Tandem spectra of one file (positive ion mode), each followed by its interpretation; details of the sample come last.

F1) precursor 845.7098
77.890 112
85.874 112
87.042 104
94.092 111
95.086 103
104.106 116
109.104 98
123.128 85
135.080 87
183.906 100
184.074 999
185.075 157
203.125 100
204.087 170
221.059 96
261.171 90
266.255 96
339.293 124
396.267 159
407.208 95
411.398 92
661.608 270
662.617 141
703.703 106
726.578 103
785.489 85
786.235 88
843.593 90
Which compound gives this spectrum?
Likely the lipid PC O-40:2 (C48H94NO7P, [M+NH4]+). Eluted at 484 s.
Fragment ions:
- 703.703 C46H91N2O2+ (loss of C2H7O5P)
- 411.398 C30H51+
- 135.080 C9H11O+
- 104.106 C5H14NO+
- 95.086 C7H11+

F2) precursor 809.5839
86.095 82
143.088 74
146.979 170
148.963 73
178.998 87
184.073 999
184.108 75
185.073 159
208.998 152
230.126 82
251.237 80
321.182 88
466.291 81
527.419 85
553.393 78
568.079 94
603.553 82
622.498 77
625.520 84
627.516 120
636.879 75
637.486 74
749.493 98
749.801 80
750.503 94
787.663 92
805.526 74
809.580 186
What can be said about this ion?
Ion formula probably C45H82N2O8P+. A better scan would help confirm this. Eluted at 492 s.
Fragment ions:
- 809.580 C45H82N2O8P+ (precursor)
- 750.503 C42H73NO8P+ (loss of C3H9N)
- 637.486 C33H70N2O7P+ (loss of C12H12O)
- 553.393 C27H58N2O7P+
- 466.291 C22H45NO7P+
- 251.237 C17H31O+
- 208.998 C9H6O4P+
- 184.108 C6H19NO3P+
- 148.963 C3H2O5P+
- 86.095 C5H12N+

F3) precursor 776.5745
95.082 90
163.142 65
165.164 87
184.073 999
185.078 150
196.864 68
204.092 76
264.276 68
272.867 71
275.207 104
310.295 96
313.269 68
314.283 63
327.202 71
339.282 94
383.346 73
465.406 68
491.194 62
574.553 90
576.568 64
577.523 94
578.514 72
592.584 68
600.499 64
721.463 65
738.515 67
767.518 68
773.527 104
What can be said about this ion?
Ion C42H83NO9P+, likely [M+H]+ of C42H82NO9P; structure open. A better scan would help confirm this. Eluted at 493 s.
Fragment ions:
- 578.514 C36H68NO4+ (loss of C6H15O5P)
- 576.568 C38H74NO2+
- 574.553 C38H72NO2+
- 465.406 C26H58O4P+
- 314.283 C22H36N+
- 165.164 C12H21+

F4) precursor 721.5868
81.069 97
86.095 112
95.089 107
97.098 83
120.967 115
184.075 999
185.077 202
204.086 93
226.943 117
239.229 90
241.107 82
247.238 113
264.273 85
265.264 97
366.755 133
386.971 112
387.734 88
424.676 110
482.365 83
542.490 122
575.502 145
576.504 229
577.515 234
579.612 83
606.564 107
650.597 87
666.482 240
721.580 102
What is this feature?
Tentatively the lipid LPC 31:1 or its isomer PC O-31:1 (C39H78NO7P, [M+NH4]+). Eluted at 494 s.
Fragment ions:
- 721.580 C39H82N2O7P+ (precursor)
- 579.612 C38H79N2O+ (loss of CH3O6P)
- 542.490 C36H64NO2+ (loss of C3H18NO5P)
- 265.264 C17H33N2+
- 247.238 C13H31N2O2+
- 120.967 C2H2O4P+
- 86.095 C5H12N+
- 81.069 C6H9+

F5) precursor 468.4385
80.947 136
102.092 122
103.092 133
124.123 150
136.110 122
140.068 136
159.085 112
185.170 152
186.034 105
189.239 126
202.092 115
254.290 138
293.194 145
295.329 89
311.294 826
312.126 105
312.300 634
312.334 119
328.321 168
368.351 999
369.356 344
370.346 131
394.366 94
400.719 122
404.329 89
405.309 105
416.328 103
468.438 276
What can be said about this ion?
Ion formula probably C29H58NO3+. A better scan would help confirm this. Eluted at 497 s.
Fragment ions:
- 468.438 C29H58NO3+ (precursor)
- 394.366 C25H48NO2+ (loss of C4H10O)
- 370.346 C26H44N+ (loss of C3H14O3)
- 368.351 C23H46NO2+ (loss of C6H12O)
- 328.321 C20H42NO2+ (loss of C9H16O)
- 311.294 C20H39O2+ (loss of C9H19NO)
- 136.110 C9H14N+
- 102.092 C5H12NO+

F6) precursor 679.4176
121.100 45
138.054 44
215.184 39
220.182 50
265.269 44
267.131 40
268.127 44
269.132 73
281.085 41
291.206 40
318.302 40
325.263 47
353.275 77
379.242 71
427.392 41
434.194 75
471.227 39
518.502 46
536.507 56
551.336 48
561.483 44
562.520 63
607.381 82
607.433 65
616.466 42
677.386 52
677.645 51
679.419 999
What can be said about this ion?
Ion formula probably C39H60NaO8+. Another ion of the same compound would help confirm this. Eluted at 510 s.

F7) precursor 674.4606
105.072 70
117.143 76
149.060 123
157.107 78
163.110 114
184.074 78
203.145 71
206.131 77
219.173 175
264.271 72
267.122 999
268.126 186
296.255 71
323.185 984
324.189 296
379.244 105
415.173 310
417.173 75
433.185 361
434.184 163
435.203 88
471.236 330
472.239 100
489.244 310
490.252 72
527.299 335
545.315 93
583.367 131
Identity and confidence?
Likely CC(C)(C)c1cc(CCC(=O)OCC(CO)(CO)COC(=O)CCc2cc(C(C)(C)C)c(O)c(C(C)(C)C)c2)cc(C(C)(C)C)c1O (C39H60O8, [M+NH4]+). Eluted at 510 s.
Candidates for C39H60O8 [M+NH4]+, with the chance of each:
- CC(C)(C)c1cc(CCC(=O)OCC(CO)(CO)COC(=O)CCc2cc(C(C)(C)C)c(O)c(C(C)(C)C)c2)cc(C(C)(C)C)c1O (0.76)
- something else (0.24)
Fragment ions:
- 489.244 C27H37O8+ (loss of C12H27N)
- 435.203 C23H31O8+
- 433.185 C23H29O8+
- 379.244 C22H35O5+
- 323.185 C18H27O5+
- 296.255 C18H34NO2+
- 267.122 C14H19O5+
- 219.173 C15H23O+ from *Cc1cc(C(C)(C)C)c(O)c(C(C)(C)C)c1
- 149.060 C9H9O2+

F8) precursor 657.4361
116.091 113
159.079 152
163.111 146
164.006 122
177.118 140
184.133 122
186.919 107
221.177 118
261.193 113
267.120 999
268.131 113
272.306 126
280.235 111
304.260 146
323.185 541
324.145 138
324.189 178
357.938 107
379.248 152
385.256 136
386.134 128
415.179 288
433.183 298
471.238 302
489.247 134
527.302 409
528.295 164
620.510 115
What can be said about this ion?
Tentatively CC(C)(C)c1cc(CCC(=O)OCC(CO)(CO)COC(=O)CCc2cc(C(C)(C)C)c(O)c(C(C)(C)C)c2)cc(C(C)(C)C)c1O (C39H60O8, [M+H]+). Likely class: Benzene and substituted derivatives. A better scan would help confirm this. Eluted at 510 s.
Candidates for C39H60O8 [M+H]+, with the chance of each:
- CC(C)(C)c1cc(CCC(=O)OCC(CO)(CO)COC(=O)CCc2cc(C(C)(C)C)c(O)c(C(C)(C)C)c2)cc(C(C)(C)C)c1O (0.59)
- CC(C)(C)c1cc(CCC(=O)OCC(C)(COC(=O)CCc2cc(C(C)(C)C)c(O)c(C(C)(C)C)c2)C(O)O)cc(C(C)(C)C)c1O (0.05)
- something else (0.36)
Fragment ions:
- 527.302 C31H43O7+ (loss of C8H18O)
- 489.247 C27H37O8+ (loss of C12H24)
- 471.238 C27H35O7+ (loss of C12H26O)
- 433.183 C23H29O8+
- 385.256 C21H37O6+
- 379.248 C22H35O5+
- 323.185 C18H27O5+
- 267.120 C14H19O5+
- 163.111 C11H15O+
- 159.079 C11H11O+

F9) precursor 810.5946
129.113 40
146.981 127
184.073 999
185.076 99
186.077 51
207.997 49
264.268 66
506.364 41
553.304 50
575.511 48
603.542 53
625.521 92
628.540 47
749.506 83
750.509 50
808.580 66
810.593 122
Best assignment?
Likely the lipid PC 38:4 (C46H84NO8P, [M+H]+). Eluted at 515 s.
Fragment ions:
- 810.593 C46H85NO8P+ (precursor)
- 625.521 C41H69O4+ (loss of C5H16NO4P)
- 264.268 C18H34N+

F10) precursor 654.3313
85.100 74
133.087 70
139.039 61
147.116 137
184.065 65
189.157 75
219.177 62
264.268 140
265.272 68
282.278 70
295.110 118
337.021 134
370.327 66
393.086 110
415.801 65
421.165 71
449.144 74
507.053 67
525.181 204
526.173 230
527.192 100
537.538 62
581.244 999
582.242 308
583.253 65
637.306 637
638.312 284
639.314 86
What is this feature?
Ion formula probably C33H54NO8P2+. The call may need more than this one scan. Eluted at 519 s.
Fragment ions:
- 637.306 C33H51O8P2+ (loss of NH3)
- 583.253 C29H45O8P2+ (loss of C4H9N)
- 581.244 C29H43O8P2+ (loss of C4H11N)
- 527.192 C25H37O8P2+ (loss of C8H17N)
- 526.173 C24H34NO8P2+ (loss of C9H20)
- 525.181 C25H35O8P2+ (loss of C8H19N)
- 449.144 C19H31O8P2+
- 421.165 C22H31O4P2+
- 393.086 C15H23O8P2+
- 370.327 C22H44NO3+
- 282.278 C18H36NO+
- 264.268 C18H34N+
- 147.116 C11H15+
- 139.039 C7H7O3+
- 85.100 C6H13+

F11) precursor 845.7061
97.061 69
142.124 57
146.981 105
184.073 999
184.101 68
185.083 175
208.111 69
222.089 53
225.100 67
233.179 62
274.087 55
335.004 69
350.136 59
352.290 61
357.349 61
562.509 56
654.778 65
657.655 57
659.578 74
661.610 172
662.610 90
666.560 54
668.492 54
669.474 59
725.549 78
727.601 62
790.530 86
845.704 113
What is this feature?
Ion formula probably C48H98N2O7P+. A better scan would help confirm this. Eluted at 522 s.
Fragment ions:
- 845.704 C48H98N2O7P+ (precursor)
- 727.601 C43H84O6P+ (loss of C5H14N2O)
- 657.655 C45H85O2+ (loss of C3H13N2O5P)

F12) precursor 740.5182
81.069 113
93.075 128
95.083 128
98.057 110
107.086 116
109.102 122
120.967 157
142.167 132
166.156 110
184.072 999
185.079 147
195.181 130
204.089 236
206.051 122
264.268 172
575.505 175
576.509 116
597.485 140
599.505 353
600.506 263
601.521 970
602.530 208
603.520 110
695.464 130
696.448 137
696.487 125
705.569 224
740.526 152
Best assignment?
Ion formula probably C41H75NO8P+. Likely class: Glycerophospholipids. Eluted at 523 s.
Fragment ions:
- 740.526 C41H75NO8P+ (precursor)
- 695.464 C39H68O8P+ (loss of C2H7N)
- 601.521 C39H69O4+ (loss of C2H6NO4P)
- 600.506 C35H71NO4P+ (loss of C6H4O4)
- 599.505 C39H67O4+ (loss of C2H8NO4P)
- 264.268 C18H34N+
- 109.102 C8H13+
- 107.086 C8H11+
- 81.069 C6H9+

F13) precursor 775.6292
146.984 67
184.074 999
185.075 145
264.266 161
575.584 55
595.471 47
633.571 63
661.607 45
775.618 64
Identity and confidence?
Ion C43H88N2O7P+, likely [M+H]+ of C43H87N2O7P; structure open. Eluted at 535 s.
Fragment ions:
- 595.471 C32H68O7P+ (loss of C11H20N2)
- 575.584 C38H75N2O+
- 264.266 C18H34N+
- 146.984 C4H4O4P+

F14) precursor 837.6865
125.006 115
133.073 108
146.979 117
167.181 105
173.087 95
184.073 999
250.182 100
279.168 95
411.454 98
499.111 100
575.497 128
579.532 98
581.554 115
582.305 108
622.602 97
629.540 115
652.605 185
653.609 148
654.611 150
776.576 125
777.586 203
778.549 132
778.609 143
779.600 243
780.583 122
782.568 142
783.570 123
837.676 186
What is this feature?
Tentatively the lipid SM 44:4;O2 (C49H93N2O6P, [M+H]+). Eluted at 535 s.
Fragment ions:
- 837.676 C49H94N2O6P+ (precursor)
- 779.600 C45H84N2O6P+ (loss of C4H10)
- 778.609 C46H85NO6P+ (loss of C3H9N)
- 411.454 C28H59O+
- 279.168 C15H23N2O3+

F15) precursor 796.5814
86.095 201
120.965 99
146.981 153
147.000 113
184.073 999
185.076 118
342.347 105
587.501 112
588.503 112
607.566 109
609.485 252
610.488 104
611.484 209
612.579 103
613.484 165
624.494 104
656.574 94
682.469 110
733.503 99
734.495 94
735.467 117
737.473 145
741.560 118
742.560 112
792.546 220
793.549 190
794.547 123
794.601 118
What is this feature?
Ion formula probably C45H83NO8P+. Eluted at 540 s.
Fragment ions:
- 656.574 C39H79NO4P+ (loss of C6H4O4)
- 624.494 C33H71NO7P+ (loss of C12H12O)
- 613.484 C39H65O5+ (loss of C6H18NO3P)
- 609.485 C33H70O7P+ (loss of C12H13NO)
- 607.566 C39H75O4+ (loss of C6H8NO4P)
- 587.501 C38H67O4+
- 86.095 C5H12N+

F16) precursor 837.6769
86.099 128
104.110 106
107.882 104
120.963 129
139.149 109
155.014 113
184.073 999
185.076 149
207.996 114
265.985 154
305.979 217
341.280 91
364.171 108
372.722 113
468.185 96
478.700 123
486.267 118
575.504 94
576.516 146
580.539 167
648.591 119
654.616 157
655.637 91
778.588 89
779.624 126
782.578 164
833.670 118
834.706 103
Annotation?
Ion formula probably C49H94N2O6P+. A better scan would help confirm this. Eluted at 547 s.

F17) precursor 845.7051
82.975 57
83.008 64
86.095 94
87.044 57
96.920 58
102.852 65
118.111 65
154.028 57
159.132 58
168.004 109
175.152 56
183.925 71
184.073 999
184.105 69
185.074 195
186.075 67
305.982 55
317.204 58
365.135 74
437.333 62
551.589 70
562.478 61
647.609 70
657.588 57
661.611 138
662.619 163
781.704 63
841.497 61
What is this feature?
Tentatively the lipid PC O-40:2 (C48H94NO7P, [M+NH4]+). Eluted at 555 s.
Fragment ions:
- 551.589 C36H75N2O+
- 168.004 C3H7NO5P+
- 87.044 C4H7O2+
- 86.095 C5H12N+

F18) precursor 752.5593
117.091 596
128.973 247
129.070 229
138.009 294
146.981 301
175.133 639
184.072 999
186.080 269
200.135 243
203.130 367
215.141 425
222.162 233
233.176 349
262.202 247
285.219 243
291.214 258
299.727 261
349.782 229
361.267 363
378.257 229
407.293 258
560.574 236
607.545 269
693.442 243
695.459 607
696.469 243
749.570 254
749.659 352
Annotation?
Ion formula probably C43H79NO7P+. Eluted at 576 s.
Fragment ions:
- 560.574 C38H74NO+ (loss of C5H5O6P)
- 285.219 C20H29O+
- 262.202 C13H28NO4+
- 233.176 C12H25O4+
- 215.141 C15H19O+
- 175.133 C9H19O3+
- 129.070 C10H9+
- 128.973 C4H2O3P+
- 117.091 C6H13O2+

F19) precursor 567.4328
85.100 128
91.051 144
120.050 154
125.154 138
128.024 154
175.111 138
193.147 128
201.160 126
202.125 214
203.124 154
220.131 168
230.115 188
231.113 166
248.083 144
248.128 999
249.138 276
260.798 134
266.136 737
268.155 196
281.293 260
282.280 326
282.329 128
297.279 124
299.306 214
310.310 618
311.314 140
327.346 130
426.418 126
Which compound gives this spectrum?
By mass alone: 85.100 C6H13+. Eluted at 590 s.

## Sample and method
Study organism: Homo sapiens
Acquired on: maXis
Preparation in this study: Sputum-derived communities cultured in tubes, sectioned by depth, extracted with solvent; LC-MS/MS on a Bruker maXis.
Material: sputum culture section
Treatment: untreated
Data set: 3D WinCF Tubes
Keywords: cystic fibrosis
